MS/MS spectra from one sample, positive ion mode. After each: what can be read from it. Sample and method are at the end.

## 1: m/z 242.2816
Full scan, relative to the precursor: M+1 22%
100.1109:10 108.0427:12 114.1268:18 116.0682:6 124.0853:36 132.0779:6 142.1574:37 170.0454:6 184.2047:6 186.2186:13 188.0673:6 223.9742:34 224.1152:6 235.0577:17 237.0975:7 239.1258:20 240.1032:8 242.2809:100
Tentative composition C16H36N+. tR 4.5 min. Collision energy 17.

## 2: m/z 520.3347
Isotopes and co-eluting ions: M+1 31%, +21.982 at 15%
102.0898:5[C5H12NO+] 104.1057:70[C5H14NO+] 105.1081:5 113.1067:3 114.0643:4 115.0851:3 124.9984:22[C2H6O4P+] 133.0832:3 140.1157:3 141.1001:5 146.9801:5 164.9187:3 166.0630:4 184.0713:100[C5H15NO4P+] 185.0732:7 221.0179:4 266.1020:4 313.2715:3
Ion C26H51NO7P+, likely [M+H]+ of C26H50NO7P; structure open. (p = 0.92). tR 4.5 min. Collision energy 39.

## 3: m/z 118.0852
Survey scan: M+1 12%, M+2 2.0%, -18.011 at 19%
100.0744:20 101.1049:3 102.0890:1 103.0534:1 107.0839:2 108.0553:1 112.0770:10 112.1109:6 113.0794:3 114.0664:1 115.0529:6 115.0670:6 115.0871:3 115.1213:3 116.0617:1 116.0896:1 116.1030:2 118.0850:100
Composition C5H12NO2+; not identified further. tR 4.5 min. Collision energy 7.

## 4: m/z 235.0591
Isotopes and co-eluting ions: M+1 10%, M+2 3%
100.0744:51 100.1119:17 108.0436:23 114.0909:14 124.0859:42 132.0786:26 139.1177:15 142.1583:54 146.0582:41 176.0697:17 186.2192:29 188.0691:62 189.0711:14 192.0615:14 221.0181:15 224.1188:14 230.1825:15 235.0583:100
No annotation. tR 4.6 min. Collision energy 16.

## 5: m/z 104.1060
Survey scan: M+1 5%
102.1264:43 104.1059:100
Tentative composition C5H14NO+. May be an in-source fragment. tR 4.6 min. Collision energy 6.

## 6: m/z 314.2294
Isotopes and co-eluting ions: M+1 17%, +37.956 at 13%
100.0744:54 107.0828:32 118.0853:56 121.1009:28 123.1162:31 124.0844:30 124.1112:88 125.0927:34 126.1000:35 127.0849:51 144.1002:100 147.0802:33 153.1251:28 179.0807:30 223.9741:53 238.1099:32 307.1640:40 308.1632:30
Low-mass fragments fit 118.0853 C5H12NO2+. Ranked ion formulas (unconfirmed): C17H32NO4+ (40% of fragment height). tR 4.6 min. Collision energy 23.

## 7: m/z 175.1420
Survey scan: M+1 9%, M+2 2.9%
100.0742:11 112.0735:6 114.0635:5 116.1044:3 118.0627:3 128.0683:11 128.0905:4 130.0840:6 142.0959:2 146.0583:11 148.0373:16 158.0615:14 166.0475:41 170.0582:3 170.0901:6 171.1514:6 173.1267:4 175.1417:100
Neutral losses: C2H7N to 130.0840. tR 4.6 min. Collision energy 12.

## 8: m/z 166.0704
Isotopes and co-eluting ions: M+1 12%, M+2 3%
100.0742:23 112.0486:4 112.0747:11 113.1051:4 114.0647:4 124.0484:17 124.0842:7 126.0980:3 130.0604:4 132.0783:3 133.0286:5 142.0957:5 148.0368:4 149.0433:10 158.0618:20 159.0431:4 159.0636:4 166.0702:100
Tentative composition C6H8N5O+. A better scan would help confirm this. tR 4.6 min. Collision energy 11.

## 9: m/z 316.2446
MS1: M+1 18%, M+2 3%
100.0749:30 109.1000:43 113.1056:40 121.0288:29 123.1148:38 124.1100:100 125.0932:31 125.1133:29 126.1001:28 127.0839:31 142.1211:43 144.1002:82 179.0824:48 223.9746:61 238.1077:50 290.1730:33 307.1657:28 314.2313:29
Tentative composition C17H34NO4+. A better scan would help confirm this. Much of the strong signal is not assigned to this ion. tR 4.6 min. Collision energy 23.

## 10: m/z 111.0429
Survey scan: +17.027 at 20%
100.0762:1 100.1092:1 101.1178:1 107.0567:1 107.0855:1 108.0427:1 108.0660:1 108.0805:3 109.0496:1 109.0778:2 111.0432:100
Tentative composition C6H7O2+. May be an in-source fragment. tR 4.6 min. Collision energy 6.

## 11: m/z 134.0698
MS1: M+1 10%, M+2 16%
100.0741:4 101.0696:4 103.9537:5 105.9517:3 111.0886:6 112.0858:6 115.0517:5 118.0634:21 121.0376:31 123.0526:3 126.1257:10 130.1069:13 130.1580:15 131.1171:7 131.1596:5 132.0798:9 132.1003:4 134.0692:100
Not annotated. tR 4.6 min. Collision energy 8.

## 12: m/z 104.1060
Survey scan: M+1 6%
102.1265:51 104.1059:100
Tentative composition C5H14NO+. May be an in-source fragment. tR 4.7 min. Collision energy 6.

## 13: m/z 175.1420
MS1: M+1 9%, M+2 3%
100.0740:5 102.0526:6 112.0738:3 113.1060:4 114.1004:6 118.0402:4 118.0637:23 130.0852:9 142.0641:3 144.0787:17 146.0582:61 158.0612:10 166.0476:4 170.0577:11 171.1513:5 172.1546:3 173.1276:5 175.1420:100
Neutral losses: C2H7N to 130.0852. Low-mass fragments fit 113.1060 C6H13N2+. tR 4.7 min. Collision energy 12.

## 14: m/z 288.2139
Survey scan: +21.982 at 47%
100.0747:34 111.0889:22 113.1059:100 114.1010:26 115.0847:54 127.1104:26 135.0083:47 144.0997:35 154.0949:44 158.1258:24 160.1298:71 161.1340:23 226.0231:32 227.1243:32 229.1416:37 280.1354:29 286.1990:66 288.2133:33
Tentative composition C15H30NO4+. A better scan would help confirm this. Much of the strong signal is not assigned to this ion. tR 4.7 min. Collision energy 21.

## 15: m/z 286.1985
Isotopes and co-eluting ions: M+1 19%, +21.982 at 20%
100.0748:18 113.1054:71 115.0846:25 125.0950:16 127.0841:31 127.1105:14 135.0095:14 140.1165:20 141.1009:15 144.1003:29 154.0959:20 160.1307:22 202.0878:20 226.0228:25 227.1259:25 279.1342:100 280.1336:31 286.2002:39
Neutral losses: C3H9N to 227.1259. Low-mass fragments fit 140.1165 C7H14N3+. tR 4.7 min. Collision energy 20.

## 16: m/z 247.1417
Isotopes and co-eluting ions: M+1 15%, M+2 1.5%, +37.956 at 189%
114.1264:4 118.0630:22 124.0858:4 142.1557:4 144.0788:19[C10H10N+] 146.0585:94[C9H8NO+] 147.0616:8 170.0567:9 188.0685:100[C11H10NO2+ loss of C3H9N] 189.0719:11 242.1272:2 242.2812:6
Composition C14H19N2O2+; not identified further. A better scan would help confirm this. (p = 0.98). tR 4.8 min. Collision energy 17.

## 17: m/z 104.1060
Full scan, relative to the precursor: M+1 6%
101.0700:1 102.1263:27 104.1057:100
Tentative composition C5H14NO+. May be an in-source fragment. tR 4.8 min. Collision energy 6.

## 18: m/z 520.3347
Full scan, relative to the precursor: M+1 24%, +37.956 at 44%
104.1056:66[C5H14NO+] 105.1085:4 109.0984:2 112.8946:3 113.1055:8 115.0848:7 122.9221:3 124.9975:14 130.1305:2 141.1011:3 143.0788:2 146.9794:4 158.1286:2 166.0603:6 184.0712:100[C5H15NO4P+] 185.0749:8 238.1068:3 266.1018:2
A weak lead: LPC 18:2, C26H50NO7P, [M+H]+. A better scan would help confirm this. (p = 0.60). tR 4.8 min. Collision energy 39.

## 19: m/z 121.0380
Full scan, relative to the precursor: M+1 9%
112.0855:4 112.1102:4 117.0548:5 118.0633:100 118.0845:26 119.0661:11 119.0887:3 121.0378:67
Unassigned. tR 4.8 min. Collision energy 7.

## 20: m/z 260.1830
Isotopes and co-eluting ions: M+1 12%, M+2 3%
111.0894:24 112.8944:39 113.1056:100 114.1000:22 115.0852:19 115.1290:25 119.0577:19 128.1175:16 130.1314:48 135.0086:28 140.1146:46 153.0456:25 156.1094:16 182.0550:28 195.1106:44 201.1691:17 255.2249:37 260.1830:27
Low-mass fragments fit 113.1056 C6H13N2+. tR 4.9 min. Collision energy 18.

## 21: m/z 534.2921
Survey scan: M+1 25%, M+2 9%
104.1059:100[C5H14NO+] 105.1095:6 113.1050:3 122.9212:2 124.9980:10 166.0598:3 184.0716:31 185.0742:2
A weak lead: LPC 16:0, C24H50NO7P, [M+K]+. (p = 0.54). tR 5.0 min. Collision energy 40.

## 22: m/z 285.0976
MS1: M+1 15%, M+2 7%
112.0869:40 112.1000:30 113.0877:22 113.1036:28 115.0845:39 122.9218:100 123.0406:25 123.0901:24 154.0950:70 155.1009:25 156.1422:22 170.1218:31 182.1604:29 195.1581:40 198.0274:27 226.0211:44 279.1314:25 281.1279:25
Tentative composition C14H18KN2O2+. Another ion of the same compound would help confirm this. Much of the strong signal is not assigned to this ion. tR 5.0 min. Collision energy 20.

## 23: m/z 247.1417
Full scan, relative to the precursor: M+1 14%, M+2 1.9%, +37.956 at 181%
100.1106:3 115.0857:4[C5H11N2O+] 118.0629:16 119.0607:3 124.0856:3 127.0849:2 142.1557:4 144.0782:17 146.0583:100[C9H8NO+] 147.0617:11 148.0574:3 170.0576:7[C11H8NO+ loss of C3H11NO] 184.2007:3 188.0685:98[C11H10NO2+ loss of C3H9N] 189.0725:17 241.1434:3 242.2814:4 243.2843:3
Composition C14H19N2O2+; not identified further. A better scan would help confirm this. (p = 0.98). tR 5.0 min. Collision energy 17.

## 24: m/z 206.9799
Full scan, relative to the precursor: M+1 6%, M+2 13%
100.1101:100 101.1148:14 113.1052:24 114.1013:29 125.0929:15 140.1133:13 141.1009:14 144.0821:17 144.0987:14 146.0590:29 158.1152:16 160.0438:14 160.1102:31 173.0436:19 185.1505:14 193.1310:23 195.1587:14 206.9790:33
Unassigned. tR 5.0 min. Collision energy 14.

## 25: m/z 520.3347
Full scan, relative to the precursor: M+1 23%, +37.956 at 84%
104.1058:90[C5H14NO+] 105.1086:6 111.0897:3 112.0992:3 113.1062:6 115.0845:4 124.9982:19[C2H6O4P+] 125.1071:2 127.0844:3 141.1009:3 143.0780:2 146.9807:3 156.1477:3 166.0607:7[C5H13NO3P+] 184.0714:100[C5H15NO4P+] 185.0750:5 238.1078:4 266.1015:2
Ion C26H51NO7P+, likely [M+H]+ of C26H50NO7P; structure open. Likely class: Glycerophospholipids. (p = 0.94). tR 5.0 min. Collision energy 39.

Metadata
Source: Homo sapiens
Acquired on: Agilent 6550 QTOF
Method: HILIC positive mode
Clinical group: unexplained infertility
Material: follicular fluid
Sample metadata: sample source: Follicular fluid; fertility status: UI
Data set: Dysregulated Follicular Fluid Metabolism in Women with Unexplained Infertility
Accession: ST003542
